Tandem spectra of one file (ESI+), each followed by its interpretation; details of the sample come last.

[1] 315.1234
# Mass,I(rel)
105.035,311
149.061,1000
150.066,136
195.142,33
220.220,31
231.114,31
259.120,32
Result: Best ion formula, uncertain: C18H19O5+. A better scan would help confirm this. Confidence 0.89. Elutes at 5.3 min.
Annotated peaks: 149.061: C9H9O2+
Possible structures for C18H18O5 [M+H]+ (probability): Diethylene glycol dibenzoate, O=C(OCCOCCOC(=O)c1ccccc1)c1ccccc1: 0.14; not listed: 0.86

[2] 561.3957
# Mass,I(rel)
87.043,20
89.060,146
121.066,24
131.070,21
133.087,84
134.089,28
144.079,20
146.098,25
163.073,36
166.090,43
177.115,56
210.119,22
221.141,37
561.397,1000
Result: Low-mass fragments fit 146.098 C10H12N+, 133.087 C6H13O3+, 131.070 C6H11O3+, 89.060 C4H9O2+. Possible markers: 133.087 (polyethylene glycol unit), 89.060 (polyethylene glycol unit). Elutes at 5.8 min.

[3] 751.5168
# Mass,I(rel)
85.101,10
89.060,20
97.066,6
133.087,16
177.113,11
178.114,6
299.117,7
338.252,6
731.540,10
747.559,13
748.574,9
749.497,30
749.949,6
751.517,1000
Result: Low-mass fragments fit 133.087 C6H13O3+, 89.060 C4H9O2+, 85.101 C6H13+. Possible markers: 133.087 (polyethylene glycol unit), 89.060 (polyethylene glycol unit). Elutes at 5.8 min.

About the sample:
Organism or sample type: Homo sapiens
Acquired on: maXis
Study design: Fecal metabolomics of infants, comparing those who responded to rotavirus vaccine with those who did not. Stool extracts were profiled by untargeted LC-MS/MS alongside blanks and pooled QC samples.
Cesarean delivery: No
Treatment: antibiotic use: Never
Clinical group: rotavirus vaccine responder
Extract: 90% ethanol
Material: stool
Project: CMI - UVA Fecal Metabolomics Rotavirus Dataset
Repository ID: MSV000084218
